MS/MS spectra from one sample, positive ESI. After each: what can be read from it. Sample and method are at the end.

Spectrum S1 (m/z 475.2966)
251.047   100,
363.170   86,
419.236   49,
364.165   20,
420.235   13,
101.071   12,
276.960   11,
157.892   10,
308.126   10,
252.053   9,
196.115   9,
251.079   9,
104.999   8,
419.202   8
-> Ion formula probably C28H44O4P+. Retention time: 397 s.

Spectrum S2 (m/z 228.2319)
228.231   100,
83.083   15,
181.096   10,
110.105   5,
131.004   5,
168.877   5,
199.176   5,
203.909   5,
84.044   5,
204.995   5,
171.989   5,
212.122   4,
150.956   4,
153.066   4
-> Ion formula probably C14H30NO+. This scan alone may not settle the call. Retention time: 372 s.

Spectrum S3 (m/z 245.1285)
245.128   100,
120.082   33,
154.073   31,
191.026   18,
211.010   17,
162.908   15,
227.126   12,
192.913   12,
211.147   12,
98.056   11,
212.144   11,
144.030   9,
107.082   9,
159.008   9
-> Ion formula probably C14H17N2O2+. Retention time: 340 s.

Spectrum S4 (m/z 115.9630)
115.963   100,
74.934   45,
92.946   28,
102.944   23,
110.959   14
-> Reads as inorganic or metal-containing ion. Retention time: 450 s.

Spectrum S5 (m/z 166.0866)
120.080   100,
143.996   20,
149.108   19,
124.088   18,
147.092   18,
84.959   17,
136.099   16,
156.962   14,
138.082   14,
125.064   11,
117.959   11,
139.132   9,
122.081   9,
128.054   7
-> Ion C9H12NO2+, likely [M+H]+ of C9H11NO2; structure open. Retention time: 353 s.

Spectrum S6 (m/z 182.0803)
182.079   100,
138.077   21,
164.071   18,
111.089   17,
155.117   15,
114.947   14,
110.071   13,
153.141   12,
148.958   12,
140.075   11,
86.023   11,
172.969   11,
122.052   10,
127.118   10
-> Ion formula probably C9H12NO3+. This scan alone may not settle the call. Retention time: 454 s.

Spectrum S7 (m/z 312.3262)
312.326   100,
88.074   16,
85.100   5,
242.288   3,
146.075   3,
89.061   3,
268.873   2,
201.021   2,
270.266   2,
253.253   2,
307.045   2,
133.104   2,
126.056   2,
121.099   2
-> Ion formula probably C20H42NO+. Retention time: 438 s.

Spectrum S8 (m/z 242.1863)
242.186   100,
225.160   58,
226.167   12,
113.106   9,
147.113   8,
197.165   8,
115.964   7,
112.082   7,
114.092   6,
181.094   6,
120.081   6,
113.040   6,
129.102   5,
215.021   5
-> Ion formula probably C12H24N3O2+. This scan alone may not settle the call. Retention time: 353 s.
Fragment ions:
113.106: C6H13N2+
114.092: C6H12NO+
120.081: C8H10N+
129.102: C6H13N2O+
147.113: C6H15N2O2+ loss of C6H9N
197.165: C11H21N2O+ loss of CH3NO
225.160: C12H21N2O2+ loss of NH3
242.186: C12H24N3O2+ precursor
Possible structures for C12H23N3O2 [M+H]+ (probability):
3-(4-aminobutyl)-6-(2-methylpropyl)piperazine-2,5-dione, CC(C)CC1NC(=O)C(CCCCN)NC1=O (14%)
3-(4-aminobutyl)-6-[(2S)-butan-2-yl]piperazine-2,5-dione, CCC(C)C1NC(=O)C(CCCCN)NC1=O (in silico) (4%)
other (82%)

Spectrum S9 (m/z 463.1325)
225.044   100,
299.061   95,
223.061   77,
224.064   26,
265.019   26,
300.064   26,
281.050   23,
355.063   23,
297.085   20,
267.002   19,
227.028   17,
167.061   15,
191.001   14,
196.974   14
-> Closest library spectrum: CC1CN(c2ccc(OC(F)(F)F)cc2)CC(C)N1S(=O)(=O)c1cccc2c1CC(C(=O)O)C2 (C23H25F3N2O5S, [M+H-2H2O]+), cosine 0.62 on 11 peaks; too weak to name it. Retention time: 357 s.

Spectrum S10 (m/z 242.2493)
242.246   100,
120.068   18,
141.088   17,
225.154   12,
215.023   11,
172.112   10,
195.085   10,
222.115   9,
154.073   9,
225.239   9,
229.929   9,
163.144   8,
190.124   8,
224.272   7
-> Ion formula probably C15H32NO+. This scan alone may not settle the call. Retention time: 395 s.

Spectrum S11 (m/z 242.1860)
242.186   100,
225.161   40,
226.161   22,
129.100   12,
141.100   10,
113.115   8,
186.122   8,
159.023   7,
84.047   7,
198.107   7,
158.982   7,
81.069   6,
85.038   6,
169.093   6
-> Ion formula probably C12H24N3O2+. This scan alone may not settle the call. Retention time: 449 s.

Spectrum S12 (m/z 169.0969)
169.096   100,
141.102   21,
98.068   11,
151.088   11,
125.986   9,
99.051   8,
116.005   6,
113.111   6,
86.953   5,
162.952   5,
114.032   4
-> Ion formula probably C8H13N2O2+. Retention time: 322 s.

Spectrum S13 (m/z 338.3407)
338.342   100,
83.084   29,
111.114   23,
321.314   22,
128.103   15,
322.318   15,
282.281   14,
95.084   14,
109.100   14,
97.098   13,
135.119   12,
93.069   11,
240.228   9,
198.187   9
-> A weak lead: FA 22:1 amide, C22H43NO, [M+H]+. Retention time: 464 s.

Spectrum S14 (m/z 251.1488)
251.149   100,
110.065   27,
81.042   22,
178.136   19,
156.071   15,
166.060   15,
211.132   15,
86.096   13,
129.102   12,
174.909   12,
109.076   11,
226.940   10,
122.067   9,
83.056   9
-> Ion formula probably C12H19N4O2+. This scan alone may not settle the call. Retention time: 447 s.

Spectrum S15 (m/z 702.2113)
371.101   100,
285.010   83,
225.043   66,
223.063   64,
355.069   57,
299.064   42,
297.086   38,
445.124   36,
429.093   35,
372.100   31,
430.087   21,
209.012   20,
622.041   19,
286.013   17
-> Reads as siloxane background ion. This scan alone may not settle the call. Retention time: 476 s.

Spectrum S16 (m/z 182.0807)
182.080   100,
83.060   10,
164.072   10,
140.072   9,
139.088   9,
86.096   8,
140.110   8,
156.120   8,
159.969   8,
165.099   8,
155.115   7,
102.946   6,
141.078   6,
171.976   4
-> Composition C9H12NO3+; not identified further. This scan alone may not settle the call. Retention time: 423 s.

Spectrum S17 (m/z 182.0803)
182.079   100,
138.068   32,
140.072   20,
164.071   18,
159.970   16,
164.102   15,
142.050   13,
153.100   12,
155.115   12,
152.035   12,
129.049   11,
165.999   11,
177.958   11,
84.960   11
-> Ion formula probably C9H12NO3+. This scan alone may not settle the call. Retention time: 328 s.

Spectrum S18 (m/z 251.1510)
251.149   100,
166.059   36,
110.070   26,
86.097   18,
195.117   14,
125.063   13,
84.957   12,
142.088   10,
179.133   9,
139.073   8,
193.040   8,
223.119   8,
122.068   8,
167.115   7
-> Ion C12H19N4O2+, likely [M+H]+ of C12H18N4O2; structure open. This scan alone may not settle the call. Retention time: 354 s.
Fragment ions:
86.097: C5H12N+
110.070: C5H8N3+
166.059: C7H8N3O2+ loss of C5H11N
167.115: C9H15N2O+ loss of C3H4N2O
223.119: C10H15N4O2+ loss of C2H4
251.149: C12H19N4O2+ precursor

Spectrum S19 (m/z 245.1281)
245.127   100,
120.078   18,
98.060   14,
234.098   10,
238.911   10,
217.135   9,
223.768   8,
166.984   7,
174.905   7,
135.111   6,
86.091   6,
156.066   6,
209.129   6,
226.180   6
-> Composition C14H17N2O2+; not identified further. This scan alone may not settle the call. Retention time: 375 s.

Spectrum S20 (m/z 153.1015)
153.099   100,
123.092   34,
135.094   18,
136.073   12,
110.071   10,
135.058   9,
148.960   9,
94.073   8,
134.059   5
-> Losses from the precursor: NH3 to 136.073. Fragments with one fitting formula: 123.092 C7H11N2+. Retention time: 346 s.

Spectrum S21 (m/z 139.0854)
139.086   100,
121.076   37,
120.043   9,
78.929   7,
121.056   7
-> Ion C7H11N2O+, likely [M+H]+ of C7H10N2O; structure open. This scan alone may not settle the call. Retention time: 339 s.
Fragment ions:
121.076: C7H9N2+ loss of H2O
139.086: C7H11N2O+ precursor

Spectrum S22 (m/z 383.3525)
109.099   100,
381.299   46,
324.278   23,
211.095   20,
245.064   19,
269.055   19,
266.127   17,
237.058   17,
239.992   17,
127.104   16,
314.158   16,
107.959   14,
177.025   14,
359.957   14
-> Composition C24H47O3+; not identified further. This scan alone may not settle the call. Much of the strong signal is not assigned to this ion. Retention time: 421 s.

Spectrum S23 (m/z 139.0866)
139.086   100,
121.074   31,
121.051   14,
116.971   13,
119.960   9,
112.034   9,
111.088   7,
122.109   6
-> Ion C7H11N2O+, likely [M+H]+ of C7H10N2O; structure open. Retention time: 370 s.
Fragment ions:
121.074: C7H9N2+ loss of H2O
139.086: C7H11N2O+ precursor
Possible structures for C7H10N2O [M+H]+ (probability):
3,4,5,6-tetrahydro-2H-cyclopenta[c]pyrazole-3a-carbaldehyde, O=CC12CCCC1=NNC2 (20%)
3-cyclopropyl-4,5-dihydro-1H-pyrazole-5-carbaldehyde, O=CC1CC(C2CC2)=NN1 (9%)
(5-cyclopropyl-1H-imidazol-2-yl)methanol, OCc1ncc(C2CC2)[nH]1 (9%)
other (62%)

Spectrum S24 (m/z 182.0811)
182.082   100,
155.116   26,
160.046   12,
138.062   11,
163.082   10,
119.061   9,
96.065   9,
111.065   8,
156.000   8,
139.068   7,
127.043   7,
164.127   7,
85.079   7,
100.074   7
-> Composition C9H12NO3+; not identified further. This scan alone may not settle the call. Retention time: 360 s.

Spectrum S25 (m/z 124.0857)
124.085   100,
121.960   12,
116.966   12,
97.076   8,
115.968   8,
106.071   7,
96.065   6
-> Ion formula probably C6H10N3+. This scan alone may not settle the call. Retention time: 430 s.

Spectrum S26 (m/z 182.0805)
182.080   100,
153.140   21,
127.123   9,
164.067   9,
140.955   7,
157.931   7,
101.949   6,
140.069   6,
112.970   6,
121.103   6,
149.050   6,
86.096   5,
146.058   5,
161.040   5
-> Composition C9H12NO3+; not identified further. This scan alone may not settle the call. Retention time: 391 s.

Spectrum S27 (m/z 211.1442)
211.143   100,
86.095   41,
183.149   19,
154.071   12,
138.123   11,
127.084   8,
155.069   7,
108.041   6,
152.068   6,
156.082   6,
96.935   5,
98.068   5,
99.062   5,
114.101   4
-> Ion C11H19N2O2+, likely [M+H]+ of C11H18N2O2; structure open. Retention time: 444 s.

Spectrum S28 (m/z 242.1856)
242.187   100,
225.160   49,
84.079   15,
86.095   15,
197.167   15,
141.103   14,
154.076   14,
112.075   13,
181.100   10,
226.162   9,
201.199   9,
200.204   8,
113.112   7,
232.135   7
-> Ion formula probably C12H24N3O2+. This scan alone may not settle the call. Retention time: 322 s.

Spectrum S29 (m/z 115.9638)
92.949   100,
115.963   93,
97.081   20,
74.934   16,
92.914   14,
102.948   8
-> Reads as inorganic or metal-containing ion. This scan alone may not settle the call. Retention time: 472 s.

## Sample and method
Organism: Escherichia coli
Instrument: maXis 4G
Study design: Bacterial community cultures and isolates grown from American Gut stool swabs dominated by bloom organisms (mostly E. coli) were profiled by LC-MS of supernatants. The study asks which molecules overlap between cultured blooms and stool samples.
Sample: material: culture supernatant; extract: solid-phase extraction, methanol eluate; medium: tryptic soy broth
Study: AMG Bloom Attack
